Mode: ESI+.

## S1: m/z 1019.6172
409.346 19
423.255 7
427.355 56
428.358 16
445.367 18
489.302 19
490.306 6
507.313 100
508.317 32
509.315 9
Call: Tentative composition C48H97N2O16P2+. Another ion of the same compound would help confirm this. Confidence 0.57. RT 296 s.

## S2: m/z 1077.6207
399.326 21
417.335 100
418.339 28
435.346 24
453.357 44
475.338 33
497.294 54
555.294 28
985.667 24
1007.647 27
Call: Tentative composition C54H97N2O15S2+. Another ion of the same compound would help confirm this. Confidence 0.62. RT 266 s.
Fragment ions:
1007.647 C51H95N2O15S+ (loss of C3H2S)

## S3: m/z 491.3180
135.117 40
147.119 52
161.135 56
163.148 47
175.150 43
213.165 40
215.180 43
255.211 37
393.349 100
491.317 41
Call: Candidate ion formulas, none certain: C29H47O4S+ (score 0.51, explains 95%). If C29H47O4S+: assigned ions: 393.349 C29H45+, 255.211 C19H27+, 215.180 C16H23+, 175.150 C10H23S+, 163.148 C12H19+, 161.135 C9H21S+, 147.119 C8H19S+, 135.117 C10H15+. RT 350 s.

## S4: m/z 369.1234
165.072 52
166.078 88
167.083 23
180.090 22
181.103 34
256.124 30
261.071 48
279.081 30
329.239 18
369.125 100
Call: C21H22O4P+; most likely C21H21O4P as [M+H]+. No structure assigned. Class: Organic phosphoric acids and derivatives. Confidence 0.95. RT 404 s.
Chance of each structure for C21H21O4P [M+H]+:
Tri-o-tolyl phosphate, Cc1ccccc1OP(=O)(Oc1ccccc1C)Oc1ccccc1C 0.21
Tris(4-methylphenyl) phosphate, Cc1ccc(OP(=O)(Oc2ccc(C)cc2)Oc2ccc(C)cc2)cc1 0.15
Tri-m-Tolyl Phosphate, Cc1cccc(OP(=O)(Oc2cccc(C)c2)Oc2cccc(C)c2)c1 0.11
Cc1ccc(OP(=O)(Oc2cccc(C)c2)Oc2cccc(C)c2)cc1 0.03
other 0.50
Fragment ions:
369.125 C21H22O4P+ precursor
279.081 C21H11O+ (loss of H11O3P)

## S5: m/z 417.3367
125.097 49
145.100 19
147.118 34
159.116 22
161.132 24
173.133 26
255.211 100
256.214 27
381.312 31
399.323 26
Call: The ion is C27H45O3+. Class: Steroids and steroid derivatives. A better scan would help confirm this. Confidence 0.96. RT 339 s.
Fragment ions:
399.323 C27H43O2+ (loss of H2O)
381.312 C27H41O+ (loss of 2 H2O)
255.211 C19H27+
173.133 C13H17+
161.132 C12H17+
159.116 C12H15+
147.118 C11H15+
145.100 C11H13+
125.097 C8H13O+

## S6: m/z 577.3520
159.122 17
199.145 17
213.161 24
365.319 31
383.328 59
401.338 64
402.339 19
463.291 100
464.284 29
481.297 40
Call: By mass alone: 159.122 C6H15N4O+. RT 318 s.

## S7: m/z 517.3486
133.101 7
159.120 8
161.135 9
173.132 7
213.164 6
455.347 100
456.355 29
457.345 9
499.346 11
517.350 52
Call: C29H50NaO6+; most likely C29H50O6 as [M+Na]+. No structure assigned. A better scan would help confirm this. Confidence 0.70. RT 336 s.
Fragment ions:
455.347 C28H48NaO3+ (loss of CH2O3)
213.164 C16H21+
173.132 C13H17+
133.101 C10H13+

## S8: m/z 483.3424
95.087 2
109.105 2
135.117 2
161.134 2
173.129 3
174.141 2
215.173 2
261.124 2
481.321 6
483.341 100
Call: Tentative composition C26H47N2O6+. Another ion of the same compound would help confirm this. RT 391 s.

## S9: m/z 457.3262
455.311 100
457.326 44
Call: Tentative composition C29H45O4+. A better scan would help confirm this. RT 359 s.

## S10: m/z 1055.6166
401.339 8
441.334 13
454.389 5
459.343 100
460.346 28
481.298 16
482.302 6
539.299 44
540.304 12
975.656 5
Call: Tentative composition C54H96NaO14S2+. Confidence 0.65. RT 303 s.
Fragment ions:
975.656 C54H96NaO11S+ (loss of SO3)

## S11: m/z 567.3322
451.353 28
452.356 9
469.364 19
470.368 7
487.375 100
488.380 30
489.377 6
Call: Tentative composition C29H52NaO7S+. Confidence 0.70. RT 352 s.
Fragment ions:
487.375 C29H52NaO4+ (loss of SO3)
469.364 C29H50NaO3+ (loss of H2O4S)
451.353 C26H52NaO2S+

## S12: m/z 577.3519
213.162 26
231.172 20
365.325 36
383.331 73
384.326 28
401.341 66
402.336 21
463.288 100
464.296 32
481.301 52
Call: Candidate ion formulas, none certain: C33H53O6S+ (score 0.09, explains 93%). RT 313 s.

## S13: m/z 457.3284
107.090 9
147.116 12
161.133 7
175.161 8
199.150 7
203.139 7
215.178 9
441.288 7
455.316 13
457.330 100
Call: Tentative composition C29H45O4+. A better scan would help confirm this. RT 378 s.

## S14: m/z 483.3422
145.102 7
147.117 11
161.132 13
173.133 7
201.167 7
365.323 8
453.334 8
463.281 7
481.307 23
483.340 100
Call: Tentative composition C26H47N2O6+. Another ion of the same compound would help confirm this. Confidence 0.76. RT 383 s.
Fragment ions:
483.340 C26H47N2O6+ precursor
453.334 C25H45N2O5+ (loss of CH2O)
173.133 C13H17+
161.132 C12H17+
147.117 C11H15+
145.102 C11H13+

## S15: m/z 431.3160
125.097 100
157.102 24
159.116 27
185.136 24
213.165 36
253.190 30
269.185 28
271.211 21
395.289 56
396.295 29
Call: The ion is C27H43O4+. RT 316 s.

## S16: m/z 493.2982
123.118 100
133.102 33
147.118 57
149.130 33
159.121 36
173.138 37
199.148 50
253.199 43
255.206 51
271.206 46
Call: Tentative composition C28H45O5S+. Confidence 0.69. RT 318 s.
Fragment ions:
253.199 C16H29S+
199.148 C15H19+
159.121 C9H19S+
147.118 C8H19S+
133.102 C10H13+
123.118 C9H15+

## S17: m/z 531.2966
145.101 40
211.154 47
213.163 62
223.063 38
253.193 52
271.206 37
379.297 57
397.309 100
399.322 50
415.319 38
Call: The ion is C27H47O8S+. Confidence 0.92. RT 244 s.
Fragment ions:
253.193 C19H25+
223.063 C8H15O5S+
213.163 C16H21+
145.101 C11H13+

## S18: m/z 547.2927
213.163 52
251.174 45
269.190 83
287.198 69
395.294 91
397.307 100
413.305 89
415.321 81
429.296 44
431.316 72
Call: The ion is C27H47O9S+. Class: Steroids and steroid derivatives. Confidence 0.99. RT 243 s.
Fragment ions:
431.316 C24H47O4S+
415.321 C24H47O3S+
413.305 C24H45O3S+
395.294 C24H43O2S+
287.198 C19H27O2+
269.190 C19H25O+
213.163 C16H21+

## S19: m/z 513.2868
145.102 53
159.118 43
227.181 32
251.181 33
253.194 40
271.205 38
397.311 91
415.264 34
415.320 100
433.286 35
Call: Tentative composition C27H45O7S+. Class: Steroids and steroid derivatives. Confidence 0.85. RT 239 s.
Fragment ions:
415.320 C27H43O3+ (loss of H2O4S)
415.264 C26H39O2S+ (loss of CH6O5)
397.311 C24H45O2S+
271.205 C19H27O+
253.194 C19H25+
159.118 C12H15+
145.102 C11H13+

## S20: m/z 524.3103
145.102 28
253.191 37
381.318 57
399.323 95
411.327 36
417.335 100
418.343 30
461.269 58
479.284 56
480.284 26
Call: By mass alone: 145.102 C11H13+. RT 271 s.

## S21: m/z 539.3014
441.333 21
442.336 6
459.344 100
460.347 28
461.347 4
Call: C27H48NaO7S+; most likely C27H48O7S as [M+Na]+. No structure assigned. Class: Steroids and steroid derivatives. Confidence 0.87. RT 304 s.
Fragment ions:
459.344 C27H48NaO4+ (loss of SO3)
441.333 C27H46NaO3+ (loss of H2O4S)

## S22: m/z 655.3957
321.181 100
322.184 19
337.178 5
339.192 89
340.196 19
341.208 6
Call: Tentative composition C40H56NaO6+. Confidence 0.75. RT 344 s.
Fragment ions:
339.192 C20H28NaO3+

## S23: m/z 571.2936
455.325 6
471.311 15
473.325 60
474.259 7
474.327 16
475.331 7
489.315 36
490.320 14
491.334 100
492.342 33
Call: C27H48NaO9S+; most likely C27H48O9S as [M+Na]+. No structure assigned. Class: Steroids and steroid derivatives. A better scan would help confirm this. Confidence 0.88. RT 243 s.
Fragment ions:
491.334 C27H48NaO6+ (loss of SO3)
489.315 C27H46NaO6+ (loss of H2O3S)
473.325 C27H46NaO5+ (loss of H2O4S)

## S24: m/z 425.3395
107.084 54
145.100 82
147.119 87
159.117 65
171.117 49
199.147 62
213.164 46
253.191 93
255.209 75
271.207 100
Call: Tentative composition C29H45O2+. Another ion of the same compound would help confirm this. Confidence 0.70. RT 387 s.
Fragment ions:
271.207 C19H27O+
255.209 C19H27+
213.164 C16H21+
199.147 C15H19+
171.117 C13H15+
159.117 C12H15+
145.100 C11H13+
107.084 C8H11+

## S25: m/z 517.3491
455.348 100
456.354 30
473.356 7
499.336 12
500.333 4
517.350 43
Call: C29H50NaO6+; most likely C29H50O6 as [M+Na]+. No structure assigned. Confidence 0.71. RT 335 s.
Fragment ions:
517.350 C29H50NaO6+ precursor
499.336 C29H48NaO5+ (loss of H2O)
473.356 C28H50NaO4+ (loss of CO2)
455.348 C28H48NaO3+ (loss of CH2O3)

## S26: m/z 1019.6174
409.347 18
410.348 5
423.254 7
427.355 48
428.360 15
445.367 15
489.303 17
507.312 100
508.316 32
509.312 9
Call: Tentative composition C48H97N2O16P2+. Another ion of the same compound would help confirm this. Confidence 0.67. RT 292 s.

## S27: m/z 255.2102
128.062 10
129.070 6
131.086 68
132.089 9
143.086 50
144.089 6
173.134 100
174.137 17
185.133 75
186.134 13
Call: The ion is C19H27+. Confidence 0.99. RT 392 s.
Chance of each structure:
18-Norabieta-8,11,13-trien-4-ol, CC(C)c1ccc2c(c1)CCC1C(C)(O)CCCC21C as [M+H-H2O]+ 0.31
CC1=CCCC2(C)c3ccc(C(C)C)cc3CCC12 as [M+H]+ (in silico) 0.06
CC1=CCC2(C)c3ccc(C(C)C)cc3CCC2C1 as [M+H]+ 0.04
other 0.59
Fragment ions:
185.133 C14H17+ (loss of C5H10)
143.086 C11H11+
131.086 C10H11+
129.070 C10H9+

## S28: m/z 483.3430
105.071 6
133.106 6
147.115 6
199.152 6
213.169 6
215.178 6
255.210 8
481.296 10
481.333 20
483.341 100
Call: Tentative composition C26H47N2O6+. Another ion of the same compound would help confirm this. RT 384 s.

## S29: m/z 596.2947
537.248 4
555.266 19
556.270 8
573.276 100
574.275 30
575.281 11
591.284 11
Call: Tentative composition C29H51KNO7S+. Another ion of the same compound would help confirm this. Some main peaks are unassigned, so the spectrum may be mixed. RT 320 s.

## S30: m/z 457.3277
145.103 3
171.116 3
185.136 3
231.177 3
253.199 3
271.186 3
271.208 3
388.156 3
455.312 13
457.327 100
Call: Tentative composition C27H46NaO4+. Another ion of the same compound would help confirm this. RT 341 s.

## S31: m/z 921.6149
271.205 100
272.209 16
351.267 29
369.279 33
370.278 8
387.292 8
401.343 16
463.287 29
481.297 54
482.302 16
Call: The ion is C52H86N2NaO10+. A better scan would help confirm this. Confidence 0.95. RT 315 s.
Chance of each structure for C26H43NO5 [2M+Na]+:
Glycoursodeoxycholic acid, CC(CCC(=O)NCC(=O)O)C1CCC2C3C(O)CC4CC(O)CCC4(C)C3CCC12C 0.30
glycodeoxycholic acid, CC(CCC(=O)NCC(=O)O)C1CCC2C3CCC4CC(O)CCC4(C)C3CC(O)C12C 0.10
Glycohyodeoxycholic acid, CC(CCC(=O)NCC(=O)O)C1CCC2C3CC(O)C4CC(O)CCC4(C)C3CCC12C 0.03
other 0.57
Fragment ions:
401.343 C27H45O2+

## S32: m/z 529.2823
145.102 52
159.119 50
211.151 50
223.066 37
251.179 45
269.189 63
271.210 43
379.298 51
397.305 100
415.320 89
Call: The ion is C27H45O8S+. Another ion of the same compound would help confirm this. Confidence 0.90. RT 244 s.
Fragment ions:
271.210 C16H31OS+
269.189 C19H25O+
251.179 C19H23+
211.151 C13H23S+
159.119 C9H19S+
145.102 C11H13+

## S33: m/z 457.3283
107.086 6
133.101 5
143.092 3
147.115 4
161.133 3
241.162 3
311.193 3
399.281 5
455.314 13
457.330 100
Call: The ion is C29H45O4+. A better scan would help confirm this. RT 377 s.

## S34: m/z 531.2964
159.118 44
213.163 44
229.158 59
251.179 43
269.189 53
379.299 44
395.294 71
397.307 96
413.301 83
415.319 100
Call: Tentative composition C27H47O8S+. Confidence 0.83. RT 250 s.
Fragment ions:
395.294 C24H43O2S+
379.299 C24H43OS+
269.189 C19H25O+
251.179 C19H23+
229.158 C16H21O+
213.163 C16H21+
159.118 C12H15+

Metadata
Source given for the study: animalia
Mass spectrometer: maXis
Preparation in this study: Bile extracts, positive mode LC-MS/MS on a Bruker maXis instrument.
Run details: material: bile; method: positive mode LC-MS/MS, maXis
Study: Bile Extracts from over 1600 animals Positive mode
